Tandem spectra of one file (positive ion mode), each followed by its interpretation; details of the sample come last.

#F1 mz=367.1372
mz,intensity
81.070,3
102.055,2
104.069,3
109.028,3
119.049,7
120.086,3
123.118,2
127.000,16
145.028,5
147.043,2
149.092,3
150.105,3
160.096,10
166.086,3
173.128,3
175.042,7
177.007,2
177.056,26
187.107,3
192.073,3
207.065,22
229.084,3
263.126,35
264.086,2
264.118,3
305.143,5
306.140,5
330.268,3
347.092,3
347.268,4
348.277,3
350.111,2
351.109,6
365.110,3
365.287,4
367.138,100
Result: Fragments with one fitting formula: 149.092 C5H13N2O3+, 102.055 C4H8NO2+, 81.070 C6H9+. Formula: undetermined. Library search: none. Observed at 1.8 min.

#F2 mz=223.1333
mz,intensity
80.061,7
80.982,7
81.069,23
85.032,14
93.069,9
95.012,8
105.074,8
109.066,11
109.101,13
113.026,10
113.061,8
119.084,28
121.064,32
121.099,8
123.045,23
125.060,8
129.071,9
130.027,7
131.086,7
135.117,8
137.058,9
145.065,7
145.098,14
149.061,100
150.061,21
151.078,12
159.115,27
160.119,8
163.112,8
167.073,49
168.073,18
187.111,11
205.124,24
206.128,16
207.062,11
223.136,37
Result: Ion formula probably C13H19O3+. Observed at 1.8 min.

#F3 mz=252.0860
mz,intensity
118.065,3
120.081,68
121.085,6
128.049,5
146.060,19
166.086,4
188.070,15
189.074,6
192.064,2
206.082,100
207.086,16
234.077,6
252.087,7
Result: Likely n-carboxyacetyl-d-phenylalanine, O=C(O)CC(=O)NC(Cc1ccccc1)C(=O)O (C12H13NO5, [M+H]+). Class: Carboxylic acids and derivatives. Observed at 1.9 min.
Ranked candidates for C12H13NO5 [M+H]+: n-carboxyacetyl-d-phenylalanine, O=C(O)CC(=O)NC(Cc1ccccc1)C(=O)O: 74%; none of these: 26%
Assigned peaks: 120.081 = C8H10N+ phenylalanine immonium; 128.049 = C9H6N+; 146.060 = C9H8NO+; 188.070 = C11H10NO2+ (loss of CH2O2 + H2O); 206.082 = C11H12NO3+ (loss of CH2O2); 234.077 = C12H12NO4+ (loss of H2O); 252.087 = C12H14NO5+ (precursor)

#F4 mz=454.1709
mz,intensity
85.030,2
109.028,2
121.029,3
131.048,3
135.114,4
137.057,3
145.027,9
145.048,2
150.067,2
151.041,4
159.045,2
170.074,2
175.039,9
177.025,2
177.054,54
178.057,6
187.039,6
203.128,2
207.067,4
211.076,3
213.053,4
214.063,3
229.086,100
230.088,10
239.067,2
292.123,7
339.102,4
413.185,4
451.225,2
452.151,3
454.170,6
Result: Ion formula probably C21H28NO10+. Observed at 1.9 min.
Assigned peaks: 145.027 = C9H5O2+; 175.039 = C10H7O3+; 177.054 = C10H9O3+; 187.039 = C11H7O3+; 229.086 = C14H13O3+; 454.170 = C21H28NO10+ (precursor)

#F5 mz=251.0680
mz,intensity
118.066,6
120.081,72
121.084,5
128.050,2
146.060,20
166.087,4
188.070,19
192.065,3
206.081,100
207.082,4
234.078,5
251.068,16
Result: Fragments with one fitting formula: 120.081 C8H10N+, 118.066 C8H8N+. Formula: undetermined. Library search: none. Observed at 1.9 min.

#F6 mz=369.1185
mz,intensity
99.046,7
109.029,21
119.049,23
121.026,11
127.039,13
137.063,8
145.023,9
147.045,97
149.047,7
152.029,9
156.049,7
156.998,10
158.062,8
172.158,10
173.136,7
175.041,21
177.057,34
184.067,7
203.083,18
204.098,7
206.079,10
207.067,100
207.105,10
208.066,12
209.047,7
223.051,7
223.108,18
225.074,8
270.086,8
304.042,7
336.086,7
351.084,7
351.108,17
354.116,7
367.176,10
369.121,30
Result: Likely formula C17H20O9 ([M+H]+, ion C17H21O9+). Observed at 2.0 min.

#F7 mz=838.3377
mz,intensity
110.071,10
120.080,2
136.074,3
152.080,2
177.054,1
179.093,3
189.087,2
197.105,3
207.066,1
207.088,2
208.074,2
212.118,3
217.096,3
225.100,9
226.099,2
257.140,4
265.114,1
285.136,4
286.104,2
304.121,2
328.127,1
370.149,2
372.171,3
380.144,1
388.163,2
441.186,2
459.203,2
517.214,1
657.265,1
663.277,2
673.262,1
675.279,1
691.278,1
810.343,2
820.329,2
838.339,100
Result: Mass differences fit CO to 810.343. Fragments with one fitting formula: 120.080 C8H10N+, 110.071 C5H8N3+. Formula: undetermined. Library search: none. Observed at 2.0 min.

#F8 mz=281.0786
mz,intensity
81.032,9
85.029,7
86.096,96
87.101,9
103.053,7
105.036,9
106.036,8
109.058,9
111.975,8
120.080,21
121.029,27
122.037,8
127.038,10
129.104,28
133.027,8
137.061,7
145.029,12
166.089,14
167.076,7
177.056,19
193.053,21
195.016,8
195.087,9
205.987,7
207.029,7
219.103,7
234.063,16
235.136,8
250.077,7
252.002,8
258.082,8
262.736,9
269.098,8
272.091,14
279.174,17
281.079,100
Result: Fragments with one fitting formula: 120.080 C8H10N+, 86.096 C5H12N+, 85.029 C4H5O2+. Formula: undetermined. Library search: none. Observed at 2.0 min.

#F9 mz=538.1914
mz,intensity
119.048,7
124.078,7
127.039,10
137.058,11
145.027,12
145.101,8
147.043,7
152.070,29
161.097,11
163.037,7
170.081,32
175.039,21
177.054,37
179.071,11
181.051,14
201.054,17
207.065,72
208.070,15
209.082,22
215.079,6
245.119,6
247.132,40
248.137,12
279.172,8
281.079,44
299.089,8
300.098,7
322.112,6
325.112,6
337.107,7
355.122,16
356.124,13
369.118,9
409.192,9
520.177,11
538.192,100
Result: Ion formula probably C25H32NO12+. Observed at 2.0 min.
Ranked candidates for C25H31NO12 [M+H]+: COc1cc(C=CC(=O)OC2C(OC3CC(OC)C(O)C(O)C3=CC#N)OC(CO)C(O)C2O)ccc1O: 10%; 4-Demethylsimmondsin 2'-(E)-ferulate, COc1cc(C=CC(=O)OC2C(OC3CC(O)C(OC)C(O)C3=CC#N)OC(CO)C(O)C2O)ccc1O: 4%; none of these: 86%
Assigned peaks: 119.048 = C8H7O+; 127.039 = C6H7O3+; 145.101 = C11H13+; 147.043 = C9H7O2+; 152.070 = C8H10NO2+; 161.097 = C11H13O+; 170.081 = C8H12NO3+; 175.039 = C10H7O3+; 177.054 = C10H9O3+; 181.051 = C12H7NO+•; 201.054 = C12H9O3+; 207.065 = C11H11O4+; 209.082 = C14H11NO+•; 247.132 = C15H19O3+; 322.112 = C12H20NO9+; 325.112 = C12H21O10+; 355.122 = C13H23O11+; 356.124 = C20H20O6+•; 369.118 = C17H21O9+; 538.192 = C25H32NO12+ (precursor)

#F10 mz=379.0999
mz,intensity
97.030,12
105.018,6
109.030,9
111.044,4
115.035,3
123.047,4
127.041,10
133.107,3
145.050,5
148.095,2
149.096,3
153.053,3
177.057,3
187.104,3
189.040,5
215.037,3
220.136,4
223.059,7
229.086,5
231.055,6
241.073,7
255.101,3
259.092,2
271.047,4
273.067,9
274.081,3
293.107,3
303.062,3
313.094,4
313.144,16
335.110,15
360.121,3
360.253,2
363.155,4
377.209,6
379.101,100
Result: Ion formula probably C16H20NaO9+. This scan alone may not settle the call. Observed at 2.0 min.

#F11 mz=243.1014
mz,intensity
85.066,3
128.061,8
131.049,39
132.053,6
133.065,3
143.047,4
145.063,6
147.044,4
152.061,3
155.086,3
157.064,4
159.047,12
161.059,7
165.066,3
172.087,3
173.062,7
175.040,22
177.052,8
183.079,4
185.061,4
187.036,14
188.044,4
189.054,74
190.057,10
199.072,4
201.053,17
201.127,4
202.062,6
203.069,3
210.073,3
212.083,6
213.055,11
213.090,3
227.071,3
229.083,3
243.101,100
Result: The ion is C15H15O3+. This scan alone may not settle the call. Observed at 2.1 min.
Ranked candidates for C15H16O4 [M+H-H2O]+: Auraptenol, C=C(C)C(O)Cc1c(OC)ccc2ccc(=O)oc12: 17%; none of these: 83%
Assigned peaks: 128.061 = C10H8+•; 131.049 = C9H7O+; 133.065 = C9H9O+; 147.044 = C9H7O2+ (loss of C6H8O); 155.086 = C12H11+ (loss of C3H4O3); 157.064 = C11H9O+ (loss of C4H6O2); 161.059 = C10H9O2+ (loss of C5H6O); 175.040 = C10H7O3+ (loss of C5H8); 189.054 = C11H9O3+ (loss of C4H6); 213.055 = C13H9O3+ (loss of C2H6); 213.090 = C14H13O2+ (loss of CH2O); 227.071 = C14H11O3+ (loss of CH4); 243.101 = C15H15O3+ (precursor)

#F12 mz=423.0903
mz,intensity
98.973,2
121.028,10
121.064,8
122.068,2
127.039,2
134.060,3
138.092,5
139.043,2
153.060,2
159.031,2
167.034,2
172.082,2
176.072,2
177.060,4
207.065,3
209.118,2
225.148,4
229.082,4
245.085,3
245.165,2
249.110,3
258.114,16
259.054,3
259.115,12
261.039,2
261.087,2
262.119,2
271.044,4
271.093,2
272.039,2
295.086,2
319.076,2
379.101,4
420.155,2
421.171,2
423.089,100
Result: Ion formula probably C17H20NaO11+. This scan alone may not settle the call. Observed at 2.1 min.

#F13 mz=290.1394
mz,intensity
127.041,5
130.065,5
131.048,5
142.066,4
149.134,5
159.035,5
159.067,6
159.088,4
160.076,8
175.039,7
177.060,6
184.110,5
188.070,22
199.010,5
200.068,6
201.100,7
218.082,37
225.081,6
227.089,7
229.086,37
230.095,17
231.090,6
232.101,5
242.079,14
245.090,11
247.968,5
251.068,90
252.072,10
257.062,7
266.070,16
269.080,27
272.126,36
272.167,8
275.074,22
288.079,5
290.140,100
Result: Ion formula probably C16H20NO4+. This scan alone may not settle the call. Observed at 2.1 min.

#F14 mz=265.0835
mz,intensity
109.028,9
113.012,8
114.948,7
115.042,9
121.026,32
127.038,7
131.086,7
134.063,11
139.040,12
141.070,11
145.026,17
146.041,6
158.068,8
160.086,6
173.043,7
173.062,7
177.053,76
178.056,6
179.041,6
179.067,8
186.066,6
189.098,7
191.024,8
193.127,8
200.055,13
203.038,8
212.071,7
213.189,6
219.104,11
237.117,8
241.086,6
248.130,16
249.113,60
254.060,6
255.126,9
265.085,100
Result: Fragments with one fitting formula: 141.070 C11H9+, 131.086 C10H11+. Formula: undetermined. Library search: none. Observed at 2.1 min.

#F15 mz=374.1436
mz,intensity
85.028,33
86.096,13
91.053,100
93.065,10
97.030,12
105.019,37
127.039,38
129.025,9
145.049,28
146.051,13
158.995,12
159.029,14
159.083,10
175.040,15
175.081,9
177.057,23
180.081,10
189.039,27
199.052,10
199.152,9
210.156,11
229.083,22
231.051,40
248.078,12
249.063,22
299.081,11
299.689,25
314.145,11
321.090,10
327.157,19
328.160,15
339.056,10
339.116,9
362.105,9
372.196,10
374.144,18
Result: Ion formula probably C16H24NO9+. This scan alone may not settle the call. Observed at 2.1 min.

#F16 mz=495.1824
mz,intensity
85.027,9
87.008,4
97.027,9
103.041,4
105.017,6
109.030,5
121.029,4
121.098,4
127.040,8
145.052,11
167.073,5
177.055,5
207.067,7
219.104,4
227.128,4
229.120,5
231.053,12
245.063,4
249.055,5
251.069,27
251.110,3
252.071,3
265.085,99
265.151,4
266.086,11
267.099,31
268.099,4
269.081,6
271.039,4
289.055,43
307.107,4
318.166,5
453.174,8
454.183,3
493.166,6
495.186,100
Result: Likely formula C22H32O11 ([M+Na]+, ion C22H32NaO11+). This scan alone may not settle the call. Observed at 2.1 min.
Assigned peaks: 85.027 = C2H6NaO2+; 105.017 = C3H5O4+; 121.029 = C7H5O2+; 177.055 = C10H9O3+; 227.128 = C12H19O4+; 229.120 = C13H18NaO2+; 249.055 = C16H9O3+; 265.085 = C17H13O3+; 267.099 = C15H16NaO3+; 269.081 = C16H13O4+; 289.055 = C11H13O9+; 495.186 = C22H32NaO11+ (precursor)

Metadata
Organism or sample type: Citrus sinensis
Instrument: maXis 4G
Preparation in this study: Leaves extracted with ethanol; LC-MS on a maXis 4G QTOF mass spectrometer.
Material: leaf
Extract: ethanol
Method: maXis 4G LC-MS
Study: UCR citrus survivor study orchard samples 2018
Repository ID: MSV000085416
